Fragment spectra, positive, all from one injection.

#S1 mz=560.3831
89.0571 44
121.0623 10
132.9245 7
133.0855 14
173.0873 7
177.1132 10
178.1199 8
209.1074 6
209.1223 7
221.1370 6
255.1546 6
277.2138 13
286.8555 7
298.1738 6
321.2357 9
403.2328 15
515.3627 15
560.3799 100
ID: Best ion formula, uncertain: C29H54NO9+. This scan alone may not settle the call. Retention time: 8.4 min.

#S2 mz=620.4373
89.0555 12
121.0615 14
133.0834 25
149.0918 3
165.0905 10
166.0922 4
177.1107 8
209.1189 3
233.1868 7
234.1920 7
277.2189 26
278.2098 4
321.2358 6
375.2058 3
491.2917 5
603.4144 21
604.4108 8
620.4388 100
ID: Ion formula C32H62NO10+; adduct and structure open. This scan alone may not settle the call. Retention time: 8.3 min.

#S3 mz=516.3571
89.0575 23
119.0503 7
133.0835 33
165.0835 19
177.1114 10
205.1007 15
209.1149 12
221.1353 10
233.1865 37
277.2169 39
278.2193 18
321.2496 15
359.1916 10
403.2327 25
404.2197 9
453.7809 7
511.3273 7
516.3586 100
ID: Best ion formula, uncertain: C28H51O8+. What was isolated is the M+1 isotope of that ion. Retention time: 8.4 min.

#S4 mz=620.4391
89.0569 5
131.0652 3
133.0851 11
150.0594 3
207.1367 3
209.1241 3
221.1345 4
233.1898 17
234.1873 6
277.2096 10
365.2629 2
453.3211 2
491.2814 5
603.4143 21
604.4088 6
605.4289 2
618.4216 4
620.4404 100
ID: Ion formula C32H62NO10+; adduct and structure open. This scan alone may not settle the call. Retention time: 8.3 min.

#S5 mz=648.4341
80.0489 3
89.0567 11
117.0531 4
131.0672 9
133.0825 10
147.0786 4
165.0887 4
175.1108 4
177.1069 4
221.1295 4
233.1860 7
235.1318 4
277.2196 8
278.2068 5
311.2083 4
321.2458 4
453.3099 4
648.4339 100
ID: Best ion formula, uncertain: C34H63O11+. What was isolated is the M+1 isotope of that ion. Retention time: 8.3 min.

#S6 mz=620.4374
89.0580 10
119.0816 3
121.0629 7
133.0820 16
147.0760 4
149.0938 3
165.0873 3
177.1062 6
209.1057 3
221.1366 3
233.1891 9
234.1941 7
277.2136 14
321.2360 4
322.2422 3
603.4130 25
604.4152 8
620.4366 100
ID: Likely formula C32H58O10 ([M+NH4]+, ion C32H62NO10+). Likely class: Phenol ethers. Retention time: 8.3 min.
Structure candidates for C32H58O10 [M+NH4]+, most likely first: CCCCCCCCc1ccc(OCCOCCOCCOCCOCCOCCOCCOCCOCCO)cc1: 45%; CC(C)CCCCCc1ccc(OCCOCCOCCOCCOCCOCCOCCOCCOCCO)cc1: 11%; not listed: 44%
Peak assignments: 89.0580 C4H9O2+; 221.1366 C10H21O5+; 603.4130 C32H59O10+ (NH3 lost); 620.4366 C32H62NO10+ precursor

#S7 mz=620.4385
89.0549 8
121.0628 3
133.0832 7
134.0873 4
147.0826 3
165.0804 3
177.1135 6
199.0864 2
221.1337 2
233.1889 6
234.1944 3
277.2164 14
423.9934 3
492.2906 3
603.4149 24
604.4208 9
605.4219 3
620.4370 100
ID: Ion formula C32H62NO10+; adduct and structure open. This scan alone may not settle the call. Retention time: 8.4 min.

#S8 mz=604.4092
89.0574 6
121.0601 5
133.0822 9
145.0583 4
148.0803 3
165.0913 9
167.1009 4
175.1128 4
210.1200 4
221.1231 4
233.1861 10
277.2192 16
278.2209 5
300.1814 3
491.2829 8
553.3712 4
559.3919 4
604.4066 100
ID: Best ion formula, uncertain: C28H62NO10S+. This spectrum alone may not be enough to confirm it. Retention time: 8.3 min.

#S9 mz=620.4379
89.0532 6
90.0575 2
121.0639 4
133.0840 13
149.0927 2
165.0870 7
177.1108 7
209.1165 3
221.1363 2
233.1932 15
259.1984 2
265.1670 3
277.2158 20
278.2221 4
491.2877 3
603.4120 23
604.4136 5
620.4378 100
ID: [M+NH4]+ of C32H58O10; best candidate, uncertain: Igepal CA, CC(C)(C)CC(C)(C)c1ccc(OCCOCCOCCOCCOCCOCCOCCOCCOCCO)cc1. Likely class: Benzene and substituted derivatives. Retention time: 8.3 min.
Structure candidates for C32H58O10 [M+NH4]+, most likely first: Igepal CA, CC(C)(C)CC(C)(C)c1ccc(OCCOCCOCCOCCOCCOCCOCCOCCOCCO)cc1: 56%; CCCCCCCCc1ccc(OCCOCCOCCOCCOCCOCCOCCOCCOCCO)cc1: 13%; not listed: 31%
Peak assignments: 209.1165 C12H17O3+; 221.1363 C10H21O5+; 491.2877 C24H43O10+; 603.4120 C32H59O10+ (NH3 lost); 620.4378 C32H62NO10+ precursor

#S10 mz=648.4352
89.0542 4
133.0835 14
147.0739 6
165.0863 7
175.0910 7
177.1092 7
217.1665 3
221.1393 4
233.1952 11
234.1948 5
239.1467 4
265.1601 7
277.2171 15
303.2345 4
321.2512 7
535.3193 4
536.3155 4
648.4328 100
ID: Best ion formula, uncertain: C34H63O11+. What was isolated is the M+1 isotope of that ion. Retention time: 8.3 min.

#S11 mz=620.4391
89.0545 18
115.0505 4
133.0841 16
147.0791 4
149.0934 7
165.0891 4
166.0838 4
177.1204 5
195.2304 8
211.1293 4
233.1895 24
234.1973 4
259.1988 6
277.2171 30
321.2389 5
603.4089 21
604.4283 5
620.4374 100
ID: Likely formula C32H58O10 ([M+NH4]+, ion C32H62NO10+). Likely class: Phenol ethers. Retention time: 8.4 min.
Structure candidates for C32H58O10 [M+NH4]+, most likely first: CCCCCCCCc1ccc(OCCOCCOCCOCCOCCOCCOCCOCCOCCO)cc1: 48%; CC(C)CCCCCc1ccc(OCCOCCOCCOCCOCCOCCOCCOCCOCCO)cc1: 9%; not listed: 43%
Peak assignments: 147.0791 C10H11O+; 321.2389 C20H33O3+; 603.4089 C32H59O10+ (NH3 lost); 620.4374 C32H62NO10+ precursor

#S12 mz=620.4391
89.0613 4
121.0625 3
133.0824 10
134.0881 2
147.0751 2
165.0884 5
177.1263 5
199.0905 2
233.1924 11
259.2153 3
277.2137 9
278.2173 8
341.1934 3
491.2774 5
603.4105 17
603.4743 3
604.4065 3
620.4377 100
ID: Ion formula C32H62NO10+; adduct and structure open. This scan alone may not settle the call. Retention time: 8.3 min.

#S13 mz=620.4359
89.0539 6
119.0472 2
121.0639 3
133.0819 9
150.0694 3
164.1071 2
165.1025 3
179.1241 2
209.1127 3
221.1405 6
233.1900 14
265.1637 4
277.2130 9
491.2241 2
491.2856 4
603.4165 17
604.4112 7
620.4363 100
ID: Best ion formula, uncertain: C32H62NO10+. Retention time: 8.3 min.
Peak assignments: 119.0472 C8H7O+; 164.1071 C10H14NO+; 265.1637 C12H25O6+; 491.2856 C24H43O10+; 620.4363 C32H62NO10+ precursor

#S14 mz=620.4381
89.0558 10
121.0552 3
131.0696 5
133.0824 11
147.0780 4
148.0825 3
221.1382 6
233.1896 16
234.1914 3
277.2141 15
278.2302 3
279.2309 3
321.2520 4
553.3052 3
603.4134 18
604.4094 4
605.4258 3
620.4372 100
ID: Best ion formula, uncertain: C32H62NO10+. Retention time: 8.4 min.
Structure candidates for C32H58O10 [M+NH4]+, most likely first: CCCCCCCCc1ccc(OCCOCCOCCOCCOCCOCCOCCOCCOCCO)cc1: 37%; not listed: 63%
Peak assignments: 131.0696 C6H11O3+; 221.1382 C10H21O5+; 278.2302 C14H32NO4+; 279.2309 C18H31O2+; 603.4134 C32H59O10+ (NH3 lost); 620.4372 C32H62NO10+ precursor

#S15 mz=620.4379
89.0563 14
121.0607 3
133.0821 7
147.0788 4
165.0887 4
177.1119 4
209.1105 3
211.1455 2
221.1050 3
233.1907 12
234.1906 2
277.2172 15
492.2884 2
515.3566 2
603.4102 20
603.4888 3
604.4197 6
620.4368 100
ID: [M+NH4]+ of C32H58O10; best candidate, uncertain: Igepal CA, CC(C)(C)CC(C)(C)c1ccc(OCCOCCOCCOCCOCCOCCOCCOCCOCCO)cc1. Likely class: Benzene and substituted derivatives. Retention time: 8.4 min.
Structure candidates for C32H58O10 [M+NH4]+, most likely first: Igepal CA, CC(C)(C)CC(C)(C)c1ccc(OCCOCCOCCOCCOCCOCCOCCOCCOCCO)cc1: 55%; CCCCCCCCc1ccc(OCCOCCOCCOCCOCCOCCOCCOCCOCCO)cc1: 13%; not listed: 32%
Peak assignments: 147.0788 C10H11O+; 211.1455 C16H19+; 515.3566 C28H51O8+; 603.4102 C32H59O10+ (NH3 lost); 620.4368 C32H62NO10+ precursor

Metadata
Acquired on: maXis 4G
Study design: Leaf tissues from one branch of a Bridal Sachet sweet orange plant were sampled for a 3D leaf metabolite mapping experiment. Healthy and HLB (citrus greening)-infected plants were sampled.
Run type: blank
Study: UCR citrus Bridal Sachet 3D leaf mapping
Tags: citrus, orange, HLB, greening, leaf
